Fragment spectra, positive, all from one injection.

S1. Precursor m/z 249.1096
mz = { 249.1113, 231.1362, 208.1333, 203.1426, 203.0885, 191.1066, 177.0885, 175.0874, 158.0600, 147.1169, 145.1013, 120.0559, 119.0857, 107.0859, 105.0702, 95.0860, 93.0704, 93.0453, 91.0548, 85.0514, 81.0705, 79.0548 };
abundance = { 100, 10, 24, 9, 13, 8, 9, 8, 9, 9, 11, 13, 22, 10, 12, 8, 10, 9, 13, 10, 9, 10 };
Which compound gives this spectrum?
Small ions: 147.1169 C11H15+, 120.0559 C6H6N3+, 119.0857 C9H11+, 107.0859 C8H11+, 105.0702 C8H9+, 95.0860 C7H11+, 93.0704 C7H9+, 91.0548 C7H7+, 81.0705 C6H9+, 79.0548 C6H7+. Often a marker: 91.0548 (benzyl or tropylium); isomers are possible. It comes off at 9.1 min.

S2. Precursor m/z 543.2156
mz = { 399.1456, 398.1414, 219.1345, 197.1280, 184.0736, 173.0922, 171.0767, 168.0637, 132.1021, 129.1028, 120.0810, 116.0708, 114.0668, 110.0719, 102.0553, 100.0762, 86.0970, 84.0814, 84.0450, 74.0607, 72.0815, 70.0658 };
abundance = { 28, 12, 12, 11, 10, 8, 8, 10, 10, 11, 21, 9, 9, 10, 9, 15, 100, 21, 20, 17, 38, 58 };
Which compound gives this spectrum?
Tentative composition C22H36N2NaO12+. Another ion of the same compound would help confirm this. Confidence 0.68. It comes off at 8.9 min.
Fragment ions: 70.0658 = C4H8N+; 72.0815 = C4H10N+; 74.0607 = C3H8NO+; 84.0450 = C4H6NO+; 84.0814 = C5H10N+; 86.0970 = C5H12N+; 100.0762 = C5H10NO+; 102.0553 = C4H8NO2+; 116.0708 = C5H10NO2+; 120.0810 = C8H10N+; 129.1028 = C6H13N2O+; 132.1021 = C6H14NO2+; 168.0637 = C6H11NNaO3+; 171.0767 = C7H11N2O3+; 173.0922 = C7H13N2O3+; 184.0736 = C10H11NNaO+; 197.1280 = C10H17N2O2+; 219.1345 = C9H19N2O4+; 398.1414 = C16H25NNaO9+ loss of C6H11NO3

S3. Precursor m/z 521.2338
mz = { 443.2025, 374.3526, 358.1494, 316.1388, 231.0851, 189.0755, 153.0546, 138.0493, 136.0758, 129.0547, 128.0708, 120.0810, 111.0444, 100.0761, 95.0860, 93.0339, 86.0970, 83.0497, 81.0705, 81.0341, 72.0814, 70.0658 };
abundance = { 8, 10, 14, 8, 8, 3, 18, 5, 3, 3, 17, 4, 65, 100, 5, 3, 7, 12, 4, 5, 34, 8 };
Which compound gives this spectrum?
C22H37N2O12+; most likely C22H36N2O12 as [M+H]+. No structure assigned. Likely class: Carboxylic acids and derivatives. Confidence 0.79. It comes off at 9.2 min.
Fragment ions: 70.0658 = C4H8N+; 72.0814 = C4H10N+; 81.0341 = C5H5O+; 81.0705 = C6H9+; 83.0497 = C5H7O+; 86.0970 = C5H12N+; 95.0860 = C7H11+; 100.0761 = C5H10NO+; 111.0444 = C6H7O2+; 120.0810 = C8H10N+; 128.0708 = C6H10NO2+; 153.0546 = C8H9O3+; 316.1388 = C14H22NO7+; 358.1494 = C16H24NO8+ loss of C6H13NO4; 443.2025 = C20H31N2O9+ loss of C2H6O3

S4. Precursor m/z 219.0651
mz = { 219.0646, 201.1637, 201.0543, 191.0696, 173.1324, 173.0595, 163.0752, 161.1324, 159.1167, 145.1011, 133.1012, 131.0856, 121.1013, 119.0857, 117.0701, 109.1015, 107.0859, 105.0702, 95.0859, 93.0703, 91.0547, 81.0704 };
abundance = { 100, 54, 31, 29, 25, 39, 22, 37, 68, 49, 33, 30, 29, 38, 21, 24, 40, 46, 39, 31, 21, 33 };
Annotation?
Precursor loses H2O to 201.0543, CO to 191.0696, CH2O2 to 173.0595. Small ions: 131.0856 C10H11+, 117.0701 C9H9+, 107.0859 C8H11+, 105.0702 C8H9+, 95.0859 C7H11+, 93.0703 C7H9+, 91.0547 C7H7+, 81.0704 C6H9+. Often a marker: 91.0547 (benzyl or tropylium); isomers are possible. It comes off at 9.2 min.

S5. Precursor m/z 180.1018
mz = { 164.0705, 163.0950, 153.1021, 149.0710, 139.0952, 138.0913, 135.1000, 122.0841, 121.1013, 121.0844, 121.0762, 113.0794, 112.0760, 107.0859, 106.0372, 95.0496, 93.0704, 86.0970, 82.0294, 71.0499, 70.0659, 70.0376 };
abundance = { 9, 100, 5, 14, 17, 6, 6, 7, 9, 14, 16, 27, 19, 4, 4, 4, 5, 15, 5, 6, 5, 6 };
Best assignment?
Composition C10H14NO2+; not identified further. This scan alone may not settle the call. Much of the strong signal is not assigned to this ion. It comes off at 8.9 min.

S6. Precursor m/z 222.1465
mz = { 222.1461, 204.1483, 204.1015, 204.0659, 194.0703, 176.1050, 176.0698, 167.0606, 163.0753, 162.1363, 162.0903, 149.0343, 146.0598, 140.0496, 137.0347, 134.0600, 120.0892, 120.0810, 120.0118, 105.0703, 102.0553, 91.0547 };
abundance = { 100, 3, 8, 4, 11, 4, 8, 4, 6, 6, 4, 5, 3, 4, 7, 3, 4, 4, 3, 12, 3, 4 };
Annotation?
Composition C11H21NNaO2+; not identified further. Another ion of the same compound would help confirm this. It comes off at 9.2 min.

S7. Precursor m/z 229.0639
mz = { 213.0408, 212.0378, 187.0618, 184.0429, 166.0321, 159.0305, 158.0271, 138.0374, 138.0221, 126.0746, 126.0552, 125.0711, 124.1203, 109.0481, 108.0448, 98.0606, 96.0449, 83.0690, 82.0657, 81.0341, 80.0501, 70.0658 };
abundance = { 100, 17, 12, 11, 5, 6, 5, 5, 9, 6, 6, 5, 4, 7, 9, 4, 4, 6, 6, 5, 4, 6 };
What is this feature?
Composition C9H13N2O3S+; not identified further. This scan alone may not settle the call. Much of the strong signal is not assigned to this ion. It comes off at 9.2 min.

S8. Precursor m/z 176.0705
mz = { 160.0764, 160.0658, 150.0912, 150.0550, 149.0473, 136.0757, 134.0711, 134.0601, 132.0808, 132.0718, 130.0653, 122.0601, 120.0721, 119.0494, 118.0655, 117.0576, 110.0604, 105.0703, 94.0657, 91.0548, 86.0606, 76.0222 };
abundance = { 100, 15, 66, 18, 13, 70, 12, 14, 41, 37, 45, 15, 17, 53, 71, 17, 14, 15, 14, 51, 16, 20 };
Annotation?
Composition C10H10NO2+; not identified further. Confidence 1.00. It comes off at 8.9 min.
Fragment ions: 91.0548 = C7H7+ loss of C3H3NO2; 94.0657 = C6H8N+ loss of C4H2O2; 105.0703 = C8H9+ loss of C2HNO2; 110.0604 = C6H8NO+ loss of C4H2O; 117.0576 = C8H7N+•; 118.0655 = C8H8N+ loss of C2H2O2; 119.0494 = C8H7O+ loss of C2H3NO; 122.0601 = C7H8NO+ loss of C3H2O; 130.0653 = C9H8N+ loss of CH2O2; 132.0808 = C9H10N+ loss of CO2; 134.0601 = C8H8NO+ loss of C2H2O; 149.0473 = C8H7NO2+•; 150.0550 = C8H8NO2+ loss of C2H2

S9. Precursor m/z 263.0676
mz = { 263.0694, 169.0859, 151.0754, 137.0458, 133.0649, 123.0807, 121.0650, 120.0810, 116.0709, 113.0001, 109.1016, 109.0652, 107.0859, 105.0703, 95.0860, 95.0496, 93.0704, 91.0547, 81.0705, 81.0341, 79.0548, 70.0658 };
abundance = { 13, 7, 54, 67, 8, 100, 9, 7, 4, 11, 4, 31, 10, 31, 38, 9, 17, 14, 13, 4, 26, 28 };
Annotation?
Small ions: 137.0458 C5H5N4O+, 123.0807 C8H11O+, 121.0650 C8H9O+, 120.0810 C8H10N+, 109.0652 C7H9O+, 107.0859 C8H11+, 105.0703 C8H9+, 95.0860 C7H11+, 95.0496 C6H7O+, 93.0704 C7H9+, 91.0547 C7H7+, 81.0705 C6H9+, 79.0548 C6H7+. It comes off at 9.1 min.

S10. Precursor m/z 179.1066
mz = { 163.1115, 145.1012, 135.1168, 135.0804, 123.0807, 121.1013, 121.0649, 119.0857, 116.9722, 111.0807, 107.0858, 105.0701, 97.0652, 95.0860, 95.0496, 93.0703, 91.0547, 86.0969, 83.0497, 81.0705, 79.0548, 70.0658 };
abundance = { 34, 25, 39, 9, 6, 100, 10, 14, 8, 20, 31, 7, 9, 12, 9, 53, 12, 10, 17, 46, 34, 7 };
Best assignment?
Precursor loses CO2 to 135.1168, C2H4O2 to 119.0857. Small ions: 145.1012 C11H13+, 135.1168 C10H15+, 135.0804 C9H11O+, 123.0807 C8H11O+, 121.1013 C9H13+, 121.0649 C8H9O+, 119.0857 C9H11+, 111.0807 C7H11O+, 107.0858 C8H11+, 105.0701 C8H9+, 97.0652 C6H9O+, 95.0860 C7H11+, 95.0496 C6H7O+, 93.0703 C7H9+, 91.0547 C7H7+, 86.0969 C5H12N+, 83.0497 C5H7O+, 81.0705 C6H9+, 79.0548 C6H7+, 70.0658 C4H8N+. It comes off at 9.1 min.

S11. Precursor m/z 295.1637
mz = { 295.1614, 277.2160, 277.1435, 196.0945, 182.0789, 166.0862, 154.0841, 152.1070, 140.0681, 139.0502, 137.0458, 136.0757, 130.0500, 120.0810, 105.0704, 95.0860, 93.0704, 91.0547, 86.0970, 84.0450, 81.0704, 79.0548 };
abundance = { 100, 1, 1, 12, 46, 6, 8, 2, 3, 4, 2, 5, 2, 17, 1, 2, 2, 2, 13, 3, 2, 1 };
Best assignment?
Small ions: 152.1070 C9H14NO+, 139.0502 C6H7N2O2+, 136.0757 C8H10NO+, 120.0810 C8H10N+, 86.0970 C5H12N+, 84.0450 C4H6NO+. Often a marker: 120.0810 (phenylalanine immonium), 86.0970 (leucine or isoleucine immonium); isomers are possible. It comes off at 9.1 min.

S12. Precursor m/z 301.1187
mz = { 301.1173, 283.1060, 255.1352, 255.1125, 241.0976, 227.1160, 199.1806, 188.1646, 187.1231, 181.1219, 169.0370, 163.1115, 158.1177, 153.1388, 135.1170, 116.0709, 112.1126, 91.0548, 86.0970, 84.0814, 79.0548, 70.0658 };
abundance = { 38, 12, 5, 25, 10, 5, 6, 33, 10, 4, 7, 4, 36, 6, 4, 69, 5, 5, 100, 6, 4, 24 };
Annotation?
Tentative composition C16H17N2O4+. This scan alone may not settle the call. It comes off at 8.9 min.

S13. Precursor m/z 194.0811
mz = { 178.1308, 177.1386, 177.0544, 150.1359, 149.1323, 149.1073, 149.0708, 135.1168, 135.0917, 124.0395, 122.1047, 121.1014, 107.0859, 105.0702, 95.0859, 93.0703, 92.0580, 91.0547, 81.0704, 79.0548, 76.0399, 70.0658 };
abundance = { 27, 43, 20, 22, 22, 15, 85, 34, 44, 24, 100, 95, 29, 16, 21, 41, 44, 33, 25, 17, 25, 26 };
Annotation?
C10H12NO3+; most likely C10H11NO3 as [M+H]+. No structure assigned. Much of the strong signal is not assigned to this ion. It comes off at 9.1 min.

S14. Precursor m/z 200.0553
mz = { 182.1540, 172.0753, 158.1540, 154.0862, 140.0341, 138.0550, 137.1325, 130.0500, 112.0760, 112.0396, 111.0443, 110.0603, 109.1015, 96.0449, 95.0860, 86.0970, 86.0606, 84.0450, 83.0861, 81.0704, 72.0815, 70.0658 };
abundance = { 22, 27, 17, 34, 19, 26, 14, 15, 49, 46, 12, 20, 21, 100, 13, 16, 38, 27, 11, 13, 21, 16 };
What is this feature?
[M+H]+ of C8H9NO5; a weak lead is Clavulanic acid, O=C(O)C1C(=CCO)OC2CC(=O)N21 or something close to it. Confidence 0.62. It comes off at 9.1 min.
Ranked candidates for C8H9NO5 [M+H]+: 43% Clavulanic acid, O=C(O)C1C(=CCO)OC2CC(=O)N21; 25% 2-(prop-2-ynoylamino)pentanedioic acid, C#CC(=O)NC(CCC(=O)O)C(=O)O; 32% other
Fragment ions: 70.0658 = C4H8N+ loss of C4H2O5; 81.0704 = C6H9+ loss of C2HNO5; 84.0450 = C4H6NO+ loss of C4H4O4; 86.0606 = C4H8NO+ loss of C4H2O4; 96.0449 = C5H6NO+ loss of C3H4O4; 110.0603 = C6H8NO+ loss of C2H2O4; 111.0443 = C6H7O2+ loss of C2H3NO3; 112.0396 = C5H6NO2+ loss of C3H4O3; 112.0760 = C6H10NO+ loss of C2O4; 130.0500 = C5H8NO3+ loss of C3H2O2; 138.0550 = C7H8NO2+ loss of CH2O3; 140.0341 = C6H6NO3+ loss of C2H4O2

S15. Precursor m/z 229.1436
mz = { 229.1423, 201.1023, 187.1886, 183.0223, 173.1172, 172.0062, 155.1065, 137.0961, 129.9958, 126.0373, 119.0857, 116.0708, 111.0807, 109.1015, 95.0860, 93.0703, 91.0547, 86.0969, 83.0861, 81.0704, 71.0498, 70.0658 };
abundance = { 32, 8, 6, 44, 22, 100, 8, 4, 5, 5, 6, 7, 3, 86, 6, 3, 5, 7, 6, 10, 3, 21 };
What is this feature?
Small ions: 109.1015 C8H13+, 95.0860 C7H11+, 86.0969 C5H12N+, 83.0861 C6H11+, 81.0704 C6H9+, 70.0658 C4H8N+. Often a marker: 70.0658 (proline immonium); isomers are possible. It comes off at 9.0 min.

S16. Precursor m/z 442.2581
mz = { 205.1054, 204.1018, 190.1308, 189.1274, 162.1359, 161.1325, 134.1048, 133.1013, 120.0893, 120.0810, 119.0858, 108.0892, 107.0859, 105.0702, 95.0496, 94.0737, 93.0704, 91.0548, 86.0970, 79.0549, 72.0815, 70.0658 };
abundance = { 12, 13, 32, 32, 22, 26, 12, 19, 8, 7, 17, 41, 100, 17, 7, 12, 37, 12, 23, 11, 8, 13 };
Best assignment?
Small ions: 161.1325 C12H17+, 133.1013 C10H13+, 120.0810 C8H10N+, 119.0858 C9H11+, 107.0859 C8H11+, 105.0702 C8H9+, 95.0496 C6H7O+, 93.0704 C7H9+, 91.0548 C7H7+, 86.0970 C5H12N+, 79.0549 C6H7+, 72.0815 C4H10N+, 70.0658 C4H8N+. It comes off at 9.2 min.

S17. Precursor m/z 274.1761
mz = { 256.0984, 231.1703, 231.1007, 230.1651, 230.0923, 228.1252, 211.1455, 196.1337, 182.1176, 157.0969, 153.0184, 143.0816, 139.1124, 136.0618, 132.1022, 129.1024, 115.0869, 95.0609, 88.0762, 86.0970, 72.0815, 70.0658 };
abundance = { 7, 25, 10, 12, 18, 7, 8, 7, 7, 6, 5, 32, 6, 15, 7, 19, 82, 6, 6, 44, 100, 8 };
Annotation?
C12H24N3O4+; most likely C12H23N3O4 as [M+H]+. No structure assigned. Likely class: Carboxylic acids and derivatives. Confidence 0.71. It comes off at 9.0 min.
Ranked candidates for C12H23N3O4 [M+H]+: 14% Ala-Ala-Ile, CCC(C)C(NC(=O)C(C)NC(=O)C(C)N)C(=O)O; 86% other
Fragment ions: 70.0658 = C4H8N+; 72.0815 = C4H10N+; 86.0970 = C5H12N+ loss of C7H12N2O4; 88.0762 = C4H10NO+ loss of C8H14N2O3; 95.0609 = C5H7N2+ loss of C7H17NO4; 115.0869 = C5H11N2O+ loss of C7H13NO3; 129.1024 = C6H13N2O+ loss of C6H11NO3; 132.1022 = C6H14NO2+ loss of C6H10N2O2; 139.1124 = C9H15O+ loss of C3H9N3O3; 143.0816 = C6H11N2O2+ loss of C6H13NO2; 157.0969 = C7H13N2O2+ loss of C5H11NO2; 182.1176 = C10H16NO2+ loss of C2H8N2O2; 196.1337 = C11H18NO2+ loss of CH6N2O2; 231.1703 = C11H23N2O3+ loss of HNCO

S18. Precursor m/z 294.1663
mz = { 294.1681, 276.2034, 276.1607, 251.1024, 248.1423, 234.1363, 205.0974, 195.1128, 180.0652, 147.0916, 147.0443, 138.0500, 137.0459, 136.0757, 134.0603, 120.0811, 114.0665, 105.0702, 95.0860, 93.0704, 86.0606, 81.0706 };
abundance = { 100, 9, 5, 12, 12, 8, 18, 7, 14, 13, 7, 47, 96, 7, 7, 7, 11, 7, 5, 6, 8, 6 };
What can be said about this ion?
Small ions: 137.0459 C5H5N4O+, 114.0665 C4H8N3O+, 95.0860 C7H11+, 93.0704 C7H9+, 86.0606 C4H8NO+, 81.0706 C6H9+. It comes off at 9.1 min.

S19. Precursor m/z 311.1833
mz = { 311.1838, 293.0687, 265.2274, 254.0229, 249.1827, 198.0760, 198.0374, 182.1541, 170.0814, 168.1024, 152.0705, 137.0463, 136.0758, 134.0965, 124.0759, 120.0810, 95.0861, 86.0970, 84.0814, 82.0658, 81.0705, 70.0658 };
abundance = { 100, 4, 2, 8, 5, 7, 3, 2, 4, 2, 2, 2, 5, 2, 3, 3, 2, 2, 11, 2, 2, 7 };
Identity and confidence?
Small ions: 137.0463 C5H5N4O+, 136.0758 C8H10NO+, 134.0965 C9H12N+, 124.0759 C7H10NO+, 120.0810 C8H10N+, 95.0861 C7H11+, 86.0970 C5H12N+, 84.0814 C5H10N+, 82.0658 C5H8N+, 81.0705 C6H9+, 70.0658 C4H8N+. Often a marker: 136.0758 (tyrosine immonium), 120.0810 (phenylalanine immonium), 86.0970 (leucine or isoleucine immonium); isomers are possible. It comes off at 9.0 min.

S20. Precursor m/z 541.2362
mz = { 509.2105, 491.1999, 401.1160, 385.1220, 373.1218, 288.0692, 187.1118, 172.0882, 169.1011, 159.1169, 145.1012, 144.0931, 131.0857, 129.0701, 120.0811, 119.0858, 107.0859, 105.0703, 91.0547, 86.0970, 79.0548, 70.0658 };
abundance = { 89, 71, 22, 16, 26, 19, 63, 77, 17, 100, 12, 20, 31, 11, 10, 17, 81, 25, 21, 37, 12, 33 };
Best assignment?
Tentative composition C29H37N2O6S+. Confidence 0.64. It comes off at 9.1 min.
Fragment ions: 70.0658 = C4H8N+; 79.0548 = C6H7+; 86.0970 = C5H12N+; 91.0547 = C7H7+; 105.0703 = C8H9+; 107.0859 = C8H11+; 119.0858 = C9H11+; 120.0811 = C8H10N+; 129.0701 = C10H9+; 131.0857 = C10H11+; 144.0931 = C11H12+•; 145.1012 = C11H13+; 159.1169 = C12H15+; 169.1011 = C13H13+; 172.0882 = C12H12O+•; 187.1118 = C13H15O+; 288.0692 = C15H14NO3S+; 373.1218 = C19H21N2O4S+ loss of C10H16O2; 385.1220 = C20H21N2O4S+ loss of C9H16O2; 401.1160 = C20H21N2O5S+ loss of C9H16O; 491.1999 = C28H31N2O4S+ loss of CH6O2; 509.2105 = C28H33N2O5S+ loss of CH4O

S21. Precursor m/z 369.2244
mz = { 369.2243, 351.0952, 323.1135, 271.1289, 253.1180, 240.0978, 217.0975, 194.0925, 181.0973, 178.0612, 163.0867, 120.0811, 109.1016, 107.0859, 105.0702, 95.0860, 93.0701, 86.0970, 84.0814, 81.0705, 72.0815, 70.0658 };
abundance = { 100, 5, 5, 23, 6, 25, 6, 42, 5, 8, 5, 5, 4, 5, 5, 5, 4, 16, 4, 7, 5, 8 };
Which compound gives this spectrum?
Small ions: 120.0811 C8H10N+, 109.1016 C8H13+, 107.0859 C8H11+, 105.0702 C8H9+, 95.0860 C7H11+, 93.0701 C7H9+, 86.0970 C5H12N+, 84.0814 C5H10N+, 81.0705 C6H9+, 72.0815 C4H10N+, 70.0658 C4H8N+. Often a marker: 86.0970 (leucine or isoleucine immonium), 70.0658 (proline immonium); isomers are possible. It comes off at 9.2 min.

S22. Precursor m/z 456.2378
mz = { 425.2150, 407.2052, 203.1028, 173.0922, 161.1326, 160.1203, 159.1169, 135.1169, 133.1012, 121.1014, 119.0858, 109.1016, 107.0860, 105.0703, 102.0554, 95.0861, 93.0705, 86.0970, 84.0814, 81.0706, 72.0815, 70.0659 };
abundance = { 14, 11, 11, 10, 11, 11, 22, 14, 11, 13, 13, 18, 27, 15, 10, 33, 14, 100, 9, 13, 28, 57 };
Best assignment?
Tentative composition C26H34NO6+. Confidence 0.57. It comes off at 9.0 min.
Ranked candidates for C26H33NO6 [M+H]+: 10% Erythroskyrin, CC1CC2OC(C=CC=CC=CC=CC=CC(O)=C3C(=O)C(C(C)C)N(C)C3=O)C(O)C2O1; 90% other
Fragment ions: 70.0659 = C4H8N+; 72.0815 = C4H10N+; 81.0706 = C6H9+; 84.0814 = C5H10N+; 86.0970 = C5H12N+; 93.0705 = C7H9+; 95.0861 = C7H11+; 102.0554 = C4H8NO2+; 105.0703 = C8H9+; 107.0860 = C8H11+; 109.1016 = C8H13+; 119.0858 = C9H11+; 121.1014 = C9H13+; 133.1012 = C10H13+; 135.1169 = C10H15+; 159.1169 = C12H15+; 161.1326 = C12H17+

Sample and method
MS platform: Q Exactive
Sample metadata: medium: SY; run type: medium control; extract: methanol
Project: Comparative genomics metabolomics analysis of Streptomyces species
